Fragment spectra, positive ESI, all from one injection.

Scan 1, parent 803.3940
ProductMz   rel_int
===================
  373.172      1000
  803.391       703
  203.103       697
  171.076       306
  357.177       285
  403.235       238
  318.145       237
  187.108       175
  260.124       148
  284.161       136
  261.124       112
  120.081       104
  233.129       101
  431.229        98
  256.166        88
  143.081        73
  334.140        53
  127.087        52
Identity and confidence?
Fragments with one fitting formula: 171.076 C7H11N2O3+, 143.081 C6H11N2O2+, 120.081 C8H10N+. Observed at 3.9 min.

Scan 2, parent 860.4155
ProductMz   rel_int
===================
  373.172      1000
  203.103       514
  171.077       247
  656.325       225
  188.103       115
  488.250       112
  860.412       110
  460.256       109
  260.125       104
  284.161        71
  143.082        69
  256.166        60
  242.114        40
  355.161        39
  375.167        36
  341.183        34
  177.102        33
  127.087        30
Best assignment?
C39H58N9O13+; most likely C39H57N9O13 as [M+H]+. No structure assigned. Class: Polypeptides. (p = 0.90). Observed at 3.9 min.
Peaks:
143.082 = C6H11N2O2+
171.077 = C7H11N2O3+
188.103 = C7H14N3O3+
203.103 = C8H15N2O4+
256.166 = C12H22N3O3+
656.325 = C28H46N7O11+
860.412 = precursor

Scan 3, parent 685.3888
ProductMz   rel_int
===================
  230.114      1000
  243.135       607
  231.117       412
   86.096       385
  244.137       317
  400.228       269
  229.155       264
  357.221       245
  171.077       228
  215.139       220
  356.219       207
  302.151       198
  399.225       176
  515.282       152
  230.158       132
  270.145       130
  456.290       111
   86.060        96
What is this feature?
C30H53N8O10+; most likely C30H52N8O10 as [M+H]+. No structure assigned. This scan alone may not settle the call. (p = 0.73). Observed at 3.9 min.
Peaks:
86.060 = C4H8NO+
86.096 = C5H12N+
171.077 = C7H11N2O3+
215.139 = C10H19N2O3+
229.155 = C11H21N2O3+
302.151 = C16H20N3O3+
399.225 = C18H31N4O6+
515.282 = C22H39N6O8+

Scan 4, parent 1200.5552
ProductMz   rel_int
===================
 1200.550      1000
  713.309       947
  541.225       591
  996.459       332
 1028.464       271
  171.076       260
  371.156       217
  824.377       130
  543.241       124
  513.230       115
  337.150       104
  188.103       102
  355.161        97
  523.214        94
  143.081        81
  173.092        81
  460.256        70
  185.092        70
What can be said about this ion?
Fragments with one fitting formula: 173.092 C7H13N2O3+, 171.076 C7H11N2O3+, 143.081 C6H11N2O2+. Observed at 3.9 min.

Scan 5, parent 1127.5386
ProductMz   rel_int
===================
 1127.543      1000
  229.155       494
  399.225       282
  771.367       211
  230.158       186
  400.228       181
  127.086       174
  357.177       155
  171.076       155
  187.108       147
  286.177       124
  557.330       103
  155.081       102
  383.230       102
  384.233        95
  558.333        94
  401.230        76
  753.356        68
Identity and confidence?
Fragments with one fitting formula: 171.076 C7H11N2O3+. Observed at 3.9 min.

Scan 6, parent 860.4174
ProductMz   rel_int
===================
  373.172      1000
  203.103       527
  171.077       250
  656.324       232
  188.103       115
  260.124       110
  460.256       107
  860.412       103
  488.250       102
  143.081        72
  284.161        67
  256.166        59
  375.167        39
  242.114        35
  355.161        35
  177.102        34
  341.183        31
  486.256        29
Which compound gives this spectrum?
C39H58N9O13+; most likely C39H57N9O13 as [M+H]+. No structure assigned. Class: Polypeptides. (p = 0.90). Observed at 3.9 min.
Peaks:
143.081 = C6H11N2O2+
171.077 = C7H11N2O3+
188.103 = C7H14N3O3+
203.103 = C8H15N2O4+
256.166 = C12H22N3O3+
260.124 = C10H18N3O5+
656.324 = C28H46N7O11+
860.412 = precursor

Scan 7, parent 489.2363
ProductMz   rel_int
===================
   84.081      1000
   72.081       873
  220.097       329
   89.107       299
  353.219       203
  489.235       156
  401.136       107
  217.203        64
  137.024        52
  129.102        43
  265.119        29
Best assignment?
Likely Cepaciachelin, NCCCCNC(=O)C(CCCCNC(=O)c1cccc(O)c1O)NC(=O)c1cccc(O)c1O (C24H32N4O7, [M+H]+). Class: Benzene and substituted derivatives. (p = 0.73). Observed at 3.9 min.
Peaks:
72.081 = C4H10N+ (piece *CCCCN)
84.081 = C5H10N+
89.107 = C4H13N2+ (piece *NCCCCN)
129.102 = C6H13N2O+
137.024 = C7H5O3+ (piece *C(=O)c1cccc(O)c1O)
217.203 = C10H25N4O+
220.097 = C12H14NO3+
353.219 = C17H29N4O4+
401.136 = C20H21N2O7+ (piece *C(=O)C(CCCCNC(=O)c1cccc(O)c1O)NC(=O)c1cccc(O)c1O)
489.235 = precursor
Candidates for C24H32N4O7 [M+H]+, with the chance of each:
73% Cepaciachelin, NCCCCNC(=O)C(CCCCNC(=O)c1cccc(O)c1O)NC(=O)c1cccc(O)c1O
27% other

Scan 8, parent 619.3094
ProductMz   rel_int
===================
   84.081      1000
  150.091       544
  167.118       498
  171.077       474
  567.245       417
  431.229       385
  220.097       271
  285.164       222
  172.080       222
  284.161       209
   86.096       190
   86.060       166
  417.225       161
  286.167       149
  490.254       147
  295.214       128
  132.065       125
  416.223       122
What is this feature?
Tentative composition C29H43N6O9+. (p = 0.59). Observed at 4.0 min.
Peaks:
84.081 = C5H10N+
86.060 = C4H8NO+
86.096 = C5H12N+
132.065 = C5H10NO3+
150.091 = C9H12NO+
167.118 = C9H15N2O+
171.077 = C7H11N2O3+
220.097 = C12H14NO3+
284.161 = C13H22N3O4+
285.164 = C22H21+
286.167 = C15H20N5O+
295.214 = C15H27N4O2+
490.254 = C25H36N3O7+

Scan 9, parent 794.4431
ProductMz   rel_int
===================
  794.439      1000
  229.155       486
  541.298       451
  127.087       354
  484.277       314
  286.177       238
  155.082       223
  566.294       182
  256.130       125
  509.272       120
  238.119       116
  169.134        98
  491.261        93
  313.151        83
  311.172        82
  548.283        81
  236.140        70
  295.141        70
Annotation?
Tentative composition C36H60N9O11+. Another ion of the same compound would help confirm this. (p = 0.64). Observed at 4.0 min.
Peaks:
169.134 = C9H17N2O+
229.155 = C11H21N2O3+
236.140 = C12H18N3O2+
238.119 = C11H16N3O3+
541.298 = C24H41N6O8+
794.439 = precursor

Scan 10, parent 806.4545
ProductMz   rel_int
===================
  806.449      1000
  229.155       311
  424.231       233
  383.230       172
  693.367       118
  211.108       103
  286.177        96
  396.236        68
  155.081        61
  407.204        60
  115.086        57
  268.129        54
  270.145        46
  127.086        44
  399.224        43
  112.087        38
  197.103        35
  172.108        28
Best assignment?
Fragments with one fitting formula: 172.108 C7H14N3O2+, 115.086 C5H11N2O+, 112.087 C5H10N3+. Observed at 4.0 min.

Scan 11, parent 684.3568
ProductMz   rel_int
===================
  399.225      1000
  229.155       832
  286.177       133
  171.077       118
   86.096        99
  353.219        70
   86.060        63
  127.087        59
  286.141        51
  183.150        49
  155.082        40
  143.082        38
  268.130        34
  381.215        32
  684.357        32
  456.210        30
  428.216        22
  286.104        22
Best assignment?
C30H50N7O11+; most likely C30H49N7O11 as [M+H]+. No structure assigned. This scan alone may not settle the call. (p = 0.79). Observed at 4.0 min.
Peaks:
86.060 = C4H8NO+
86.096 = C5H12N+
171.077 = C7H11N2O3+
183.150 = C10H19N2O+
229.155 = C11H21N2O3+
353.219 = C17H29N4O4+
399.225 = C18H31N4O6+
684.357 = precursor

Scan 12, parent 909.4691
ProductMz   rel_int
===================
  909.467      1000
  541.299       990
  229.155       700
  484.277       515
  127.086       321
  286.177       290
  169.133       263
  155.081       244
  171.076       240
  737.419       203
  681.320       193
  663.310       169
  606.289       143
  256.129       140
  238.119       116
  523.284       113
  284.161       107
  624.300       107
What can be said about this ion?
Fragments with one fitting formula: 171.076 C7H11N2O3+, 169.133 C9H17N2O+. Observed at 4.0 min.

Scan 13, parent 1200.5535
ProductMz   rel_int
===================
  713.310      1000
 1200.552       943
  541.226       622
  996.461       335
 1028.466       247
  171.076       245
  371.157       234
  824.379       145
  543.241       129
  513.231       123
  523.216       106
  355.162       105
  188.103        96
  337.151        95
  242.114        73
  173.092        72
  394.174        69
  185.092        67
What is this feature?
Fragments with one fitting formula: 173.092 C7H13N2O3+, 171.076 C7H11N2O3+. Observed at 4.0 min.

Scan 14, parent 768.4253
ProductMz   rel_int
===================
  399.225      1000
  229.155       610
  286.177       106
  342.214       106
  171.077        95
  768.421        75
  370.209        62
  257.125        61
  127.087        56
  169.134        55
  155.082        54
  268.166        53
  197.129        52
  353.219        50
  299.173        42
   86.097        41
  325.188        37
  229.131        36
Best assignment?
Fragments with one fitting formula: 171.077 C7H11N2O3+, 169.134 C9H17N2O+. Observed at 4.0 min.

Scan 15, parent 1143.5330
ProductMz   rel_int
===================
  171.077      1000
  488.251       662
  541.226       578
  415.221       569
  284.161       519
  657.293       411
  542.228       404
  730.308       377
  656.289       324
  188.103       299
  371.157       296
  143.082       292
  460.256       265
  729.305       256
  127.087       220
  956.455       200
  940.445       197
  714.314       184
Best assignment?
Fragments with one fitting formula: 171.077 C7H11N2O3+, 143.082 C6H11N2O2+. Observed at 4.1 min.

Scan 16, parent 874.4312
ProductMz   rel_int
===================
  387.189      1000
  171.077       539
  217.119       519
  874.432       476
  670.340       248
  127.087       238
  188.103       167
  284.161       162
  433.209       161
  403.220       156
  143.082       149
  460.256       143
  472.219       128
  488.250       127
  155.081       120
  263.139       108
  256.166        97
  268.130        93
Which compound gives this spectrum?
Fragments with one fitting formula: 171.077 C7H11N2O3+, 143.082 C6H11N2O2+. Observed at 4.1 min.

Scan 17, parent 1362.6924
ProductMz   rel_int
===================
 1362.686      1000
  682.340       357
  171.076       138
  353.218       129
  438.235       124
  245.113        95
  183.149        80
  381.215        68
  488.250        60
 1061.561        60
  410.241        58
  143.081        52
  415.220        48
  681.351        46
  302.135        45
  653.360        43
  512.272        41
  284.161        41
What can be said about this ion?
Fragments with one fitting formula: 171.076 C7H11N2O3+, 143.081 C6H11N2O2+. Observed at 4.1 min.

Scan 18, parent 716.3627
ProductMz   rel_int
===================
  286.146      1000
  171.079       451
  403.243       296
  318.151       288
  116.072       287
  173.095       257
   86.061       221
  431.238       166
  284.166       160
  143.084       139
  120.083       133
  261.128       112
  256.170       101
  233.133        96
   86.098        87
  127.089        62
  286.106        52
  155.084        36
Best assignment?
C34H50N7O10+; most likely C34H49N7O10 as [M+H]+. No structure assigned. (p = 0.83). Observed at 4.1 min.
Peaks:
171.079 = C10H9N3+•
173.095 = C10H11N3+•
233.133 = C18H17+
256.170 = C17H22NO+
261.128 = C19H17O+
286.146 = C20H18N2+•

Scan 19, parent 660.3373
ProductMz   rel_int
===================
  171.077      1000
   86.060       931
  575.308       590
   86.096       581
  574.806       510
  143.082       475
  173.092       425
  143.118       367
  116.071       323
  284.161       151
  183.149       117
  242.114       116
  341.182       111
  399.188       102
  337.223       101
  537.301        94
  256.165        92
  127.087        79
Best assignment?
Tentative composition C31H46N7O9+. Another ion of the same compound would help confirm this. (p = 0.68). Observed at 4.1 min.
Peaks:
86.060 = C4H8NO+
86.096 = C5H12N+
116.071 = C5H10NO2+
143.082 = C6H11N2O2+
143.118 = C7H15N2O+
171.077 = C7H11N2O3+
173.092 = C7H13N2O3+
183.149 = C10H19N2O+
242.114 = C10H16N3O4+
256.165 = C12H22N3O3+
399.188 = C17H27N4O7+
537.301 = C25H41N6O7+
575.308 = C29H43N4O8+ loss of C2H3N3O

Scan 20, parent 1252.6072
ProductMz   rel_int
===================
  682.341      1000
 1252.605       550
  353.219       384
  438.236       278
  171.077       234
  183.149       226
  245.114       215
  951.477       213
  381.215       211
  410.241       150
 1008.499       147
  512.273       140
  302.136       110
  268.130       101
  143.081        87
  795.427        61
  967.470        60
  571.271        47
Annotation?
Fragments with one fitting formula: 171.077 C7H11N2O3+, 143.081 C6H11N2O2+. Observed at 4.1 min.

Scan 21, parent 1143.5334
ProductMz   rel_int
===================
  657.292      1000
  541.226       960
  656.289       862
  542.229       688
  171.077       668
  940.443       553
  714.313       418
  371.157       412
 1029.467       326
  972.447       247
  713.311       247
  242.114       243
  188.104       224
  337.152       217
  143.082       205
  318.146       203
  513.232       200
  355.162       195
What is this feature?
Fragments with one fitting formula: 171.077 C7H11N2O3+, 143.082 C6H11N2O2+. Observed at 4.1 min.

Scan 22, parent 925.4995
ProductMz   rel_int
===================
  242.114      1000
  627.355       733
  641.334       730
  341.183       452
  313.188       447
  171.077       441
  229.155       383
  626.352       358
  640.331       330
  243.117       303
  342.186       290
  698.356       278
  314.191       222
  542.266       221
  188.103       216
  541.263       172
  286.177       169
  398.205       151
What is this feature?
Fragments with one fitting formula: 171.077 C7H11N2O3+. Observed at 4.1 min.

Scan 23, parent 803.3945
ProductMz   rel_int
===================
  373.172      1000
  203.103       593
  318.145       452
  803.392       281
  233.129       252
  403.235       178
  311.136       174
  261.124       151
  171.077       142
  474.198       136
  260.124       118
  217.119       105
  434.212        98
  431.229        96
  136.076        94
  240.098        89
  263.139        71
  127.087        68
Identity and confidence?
Fragments with one fitting formula: 171.077 C7H11N2O3+, 136.076 C8H10NO+. Observed at 4.1 min.

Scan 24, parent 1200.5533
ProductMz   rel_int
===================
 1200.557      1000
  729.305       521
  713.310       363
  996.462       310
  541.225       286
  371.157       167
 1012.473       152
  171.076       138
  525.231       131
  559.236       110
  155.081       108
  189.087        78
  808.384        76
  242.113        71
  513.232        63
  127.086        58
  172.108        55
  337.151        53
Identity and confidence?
Fragments with one fitting formula: 172.108 C7H14N3O2+, 171.076 C7H11N2O3+. Observed at 4.1 min.

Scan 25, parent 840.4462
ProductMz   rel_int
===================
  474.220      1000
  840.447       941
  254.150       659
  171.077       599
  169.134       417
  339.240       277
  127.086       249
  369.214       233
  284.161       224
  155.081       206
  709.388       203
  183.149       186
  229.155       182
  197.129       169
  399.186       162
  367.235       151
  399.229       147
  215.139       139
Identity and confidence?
Fragments with one fitting formula: 171.077 C7H11N2O3+, 169.134 C9H17N2O+. Observed at 4.2 min.

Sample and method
Species: Burkholderia
Instrument: Orbitrap ID-X
Extract: XAD resin
Method: Orbitrap ID-X LC-MS/MS
Medium: 2S4G
Project: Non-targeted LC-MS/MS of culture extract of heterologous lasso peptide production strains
